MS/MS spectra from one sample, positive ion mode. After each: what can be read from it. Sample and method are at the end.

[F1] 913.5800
282.9849 [26]
283.9558 [7]
285.0064 [5]
341.3216 [4]
369.2854 [9]
629.5633 [4]
630.6311 [4]
631.5930 [11]
651.5925 [10] C41H79O5+
652.6011 [16]
653.5873 [100] C44H77O3+
671.7004 [5]
857.5492 [5]
895.6506 [7]
896.5090 [3]
Assignment: Ion C47H87NaO13P+, likely [M+Na]+ of C47H87O13P; structure open. This scan alone may not settle the call. RT = 27.5 min

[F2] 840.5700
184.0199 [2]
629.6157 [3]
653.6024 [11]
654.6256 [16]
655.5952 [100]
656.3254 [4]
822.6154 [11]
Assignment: Ion C46H83NO10P+, likely [M+H]+ of C46H82NO10P; structure open. Likely class: Glycerophospholipids. This scan alone may not settle the call. RT = 27.5 min

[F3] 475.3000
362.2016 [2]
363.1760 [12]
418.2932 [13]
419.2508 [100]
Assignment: Candidate ion formulas, none certain: C23H43N2O8+ (82% of fragment height). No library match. RT = 27.6 min

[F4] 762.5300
184.0731 [100] C5H15NO4P+
185.0767 [11]
186.0775 [4]
577.5181 [12] C37H69O4+
Assignment: Ion C40H77NO10P+, likely [M+H]+ of C40H76NO10P; structure open. Likely class: Glycerophospholipids. RT = 27.7 min

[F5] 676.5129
107.0491 [8] C7H7O+
121.0647 [51] C8H9O+
133.0857 [12]
147.0802 [21] C10H11O+
149.0594 [6] C9H9O2+
149.0960 [5] C10H13O+
163.1116 [34] C11H15O+
164.1150 [10]
165.0909 [73] C10H13O2+
167.1066 [4]
184.0730 [9]
191.1065 [8] C12H15O2+
205.1225 [3]
209.1169 [30] C12H17O3+
233.1898 [54] C16H25O+
235.1336 [3]
259.2052 [6] C18H27O+
277.2159 [100] C18H29O2+
321.2419 [8] C20H33O3+
435.2379 [7] C24H35O7+
513.2493 [2]
514.2518 [3]
676.5152 [7] C40H70NO7+ precursor
Assignment: Ion C40H70NO7+, likely [M+NH4]+ of C40H66O7; structure open. RT = 27.7 min.
Ranked candidates for C40H66O7 [M+NH4]+: CCCCCCCCc1ccc(OCCOCCOCCOCCOCCOCCOc2ccc(CCCCCCCC)cc2)cc1, p=0.08; CC(C)(C)CC(C)(C)c1ccc(OCCOCCOCCOCCOCCOCCOc2ccc(C(C)(C)CC(C)(C)C)cc2)cc1 (in silico), p=0.06; other, p=0.86

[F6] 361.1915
91.0544 [3]
249.0676 [33] C13H14O3P+
268.2999 [5]
305.1302 [100] C17H22O3P+ (C4H8 lost)
361.1922 [90] C21H30O3P+ precursor
Assignment: Tentative composition C21H30O3P+. RT = 27.8 min.
Ranked candidates for C21H29O3P [M+H]+: CC(C)(C)c1ccc(OP(C)(=O)Oc2ccc(C(C)(C)C)cc2)cc1, p=0.19; CC(C)(C)c1ccccc1OP(C)(=O)Oc1ccccc1C(C)(C)C (in silico), p=0.03; other, p=0.78

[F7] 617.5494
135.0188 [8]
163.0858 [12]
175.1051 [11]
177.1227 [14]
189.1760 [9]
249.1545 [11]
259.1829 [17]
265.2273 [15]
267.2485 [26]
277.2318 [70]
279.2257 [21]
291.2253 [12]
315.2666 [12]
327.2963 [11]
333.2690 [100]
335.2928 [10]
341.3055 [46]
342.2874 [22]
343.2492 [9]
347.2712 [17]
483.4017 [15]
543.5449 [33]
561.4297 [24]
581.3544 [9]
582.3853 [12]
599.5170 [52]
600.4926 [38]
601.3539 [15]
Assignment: Tentative composition C40H73O4+. Much of the strong signal is not assigned to this ion. RT = 28.0 min

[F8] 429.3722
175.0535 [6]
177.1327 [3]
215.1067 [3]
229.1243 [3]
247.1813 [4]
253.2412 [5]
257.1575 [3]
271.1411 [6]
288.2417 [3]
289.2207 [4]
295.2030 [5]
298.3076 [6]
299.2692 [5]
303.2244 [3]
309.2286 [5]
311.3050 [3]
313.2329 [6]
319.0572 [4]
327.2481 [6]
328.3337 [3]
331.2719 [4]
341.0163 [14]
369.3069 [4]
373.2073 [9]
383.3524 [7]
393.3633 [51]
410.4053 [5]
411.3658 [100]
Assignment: The ion is C29H49O2+. This scan alone may not settle the call. RT = 28.5 min

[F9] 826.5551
91.0544 [4] C7H7+
93.0696 [2]
95.0855 [9] C7H11+
97.1011 [3]
102.0549 [11] C4H8NO2+
105.0698 [3]
107.0851 [2]
109.1010 [4]
119.0854 [5] C9H11+
121.1011 [4]
123.1165 [3]
124.9996 [2]
131.0851 [2]
133.1008 [4] C10H13+
184.0730 [100] C5H15NO4P+
185.0766 [3]
203.1792 [5] C15H23+
269.2262 [2]
341.3042 [42] C21H41O3+
395.3158 [3]
627.5336 [19] C41H71O4+
Assignment: Ion C45H81NO10P+, likely [M+H]+ of C45H80NO10P; structure open. This scan alone may not settle the call. RT = 28.8 min.
Ranked candidates for C45H80NO10P [M+H]+: CCCCCC=CCC=CCC=CCC=CCCCC(=O)OC(COC(=O)CCCCCCCCCCCCCCCCC)COP(=O)(O)OCCNCC(=O)O, p=0.20; other, p=0.80

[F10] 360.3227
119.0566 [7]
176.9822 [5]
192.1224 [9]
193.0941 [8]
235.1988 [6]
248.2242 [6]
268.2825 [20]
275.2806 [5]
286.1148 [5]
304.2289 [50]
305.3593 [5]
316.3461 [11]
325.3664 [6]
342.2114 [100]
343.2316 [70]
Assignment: The ion is C22H43NNaO+. Another ion of the same compound would help confirm this. RT = 29.0 min

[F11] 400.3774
129.0910 [42] C7H13O2+
157.1222 [1]
270.2785 [1]
298.3104 [41] C19H40NO+
400.3782 [100] C24H50NO3+ precursor
Assignment: Tentative composition C24H50NO3+. RT = 29.1 min

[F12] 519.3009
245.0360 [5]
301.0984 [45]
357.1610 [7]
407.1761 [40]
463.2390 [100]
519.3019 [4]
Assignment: Mass differences fit C4H8 to 463.2390. Candidate ion formulas, none certain: C33H44O3P+ (100% of fragment height). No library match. RT = 29.2 min

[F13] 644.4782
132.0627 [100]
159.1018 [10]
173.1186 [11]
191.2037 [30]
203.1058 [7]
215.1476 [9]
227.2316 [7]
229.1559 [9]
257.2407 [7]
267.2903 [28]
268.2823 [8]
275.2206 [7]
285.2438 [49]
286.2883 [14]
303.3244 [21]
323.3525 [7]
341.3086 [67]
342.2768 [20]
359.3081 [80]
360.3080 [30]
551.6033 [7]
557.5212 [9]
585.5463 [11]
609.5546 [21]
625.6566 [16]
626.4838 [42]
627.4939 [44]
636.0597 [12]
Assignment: Low-mass fragments fit 159.1018 C8H15O3+. Formula: undetermined. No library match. RT = 29.4 min

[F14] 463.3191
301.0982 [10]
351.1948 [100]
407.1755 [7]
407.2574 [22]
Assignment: Mass differences fit C4H8 to 407.2574. Candidate ion formulas, none certain: C31H43O3+ (67% of fragment height). Assuming C31H43O3+: main product ions: 407.2574 C27H35O3+, 351.1948 C23H27O3+. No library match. RT = 29.5 min

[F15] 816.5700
93.0698 [3]
95.0856 [17] C7H11+
97.1012 [8] C7H13+
107.0858 [3]
109.1011 [11] C8H13+
111.1169 [2]
121.1010 [8] C9H13+
123.1168 [6] C9H15+
124.9997 [3]
135.1166 [10] C10H15+
149.1328 [5] C11H17+
184.0732 [100] C5H15NO4P+
185.0773 [6]
236.2377 [4]
264.2683 [7] C18H34N+
265.2481 [2]
293.2838 [2]
341.3010 [2]
367.3188 [3]
631.5622 [9] C41H75O4+
Assignment: Ion C44H83NO10P+, likely [M+H]+ of C44H82NO10P; structure open. RT = 29.6 min

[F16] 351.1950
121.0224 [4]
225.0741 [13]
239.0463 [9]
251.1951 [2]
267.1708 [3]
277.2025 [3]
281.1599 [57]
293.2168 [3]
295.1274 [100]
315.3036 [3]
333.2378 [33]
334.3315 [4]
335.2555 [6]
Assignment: The ion is C23H27O3+. This scan alone may not settle the call. Much of the strong signal is not assigned to this ion. RT = 29.7 min

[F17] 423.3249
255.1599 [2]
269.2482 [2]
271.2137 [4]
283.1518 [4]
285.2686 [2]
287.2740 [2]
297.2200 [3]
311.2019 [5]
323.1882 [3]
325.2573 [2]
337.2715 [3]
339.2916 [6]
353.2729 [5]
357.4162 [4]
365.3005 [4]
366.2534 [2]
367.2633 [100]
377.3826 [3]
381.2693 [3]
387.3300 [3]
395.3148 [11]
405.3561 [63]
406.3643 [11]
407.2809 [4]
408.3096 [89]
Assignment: Tentative composition C29H43O2+. RT = 29.8 min

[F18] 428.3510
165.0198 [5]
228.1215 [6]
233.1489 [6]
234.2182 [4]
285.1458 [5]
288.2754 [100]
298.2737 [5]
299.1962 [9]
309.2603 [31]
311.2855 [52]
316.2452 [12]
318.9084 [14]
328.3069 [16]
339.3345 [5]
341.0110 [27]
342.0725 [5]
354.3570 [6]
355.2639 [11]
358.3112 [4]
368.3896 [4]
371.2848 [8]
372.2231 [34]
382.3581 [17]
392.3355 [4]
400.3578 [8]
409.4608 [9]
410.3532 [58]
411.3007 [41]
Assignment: Tentative composition C28H46NO2+. This scan alone may not settle the call. Much of the strong signal is not assigned to this ion. RT = 29.9 min

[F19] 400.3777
129.0910 [64] C7H13O2+
298.3105 [50] C19H40NO+
311.2945 [8] C20H39O2+ (C4H11NO lost)
400.3784 [100] C24H50NO3+ precursor
Assignment: Tentative composition C24H50NO3+. RT = 30.2 min

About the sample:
Organism: Homo sapiens
Instrument: LTQ Orbitrap Velos
Preparation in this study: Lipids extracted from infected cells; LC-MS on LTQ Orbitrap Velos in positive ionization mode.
Time: 48 h post-infection
Dose: MOI 5
Material: cells
Strain: 2B4
Method: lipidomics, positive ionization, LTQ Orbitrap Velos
Treatment: icSARS-CoV infection
Data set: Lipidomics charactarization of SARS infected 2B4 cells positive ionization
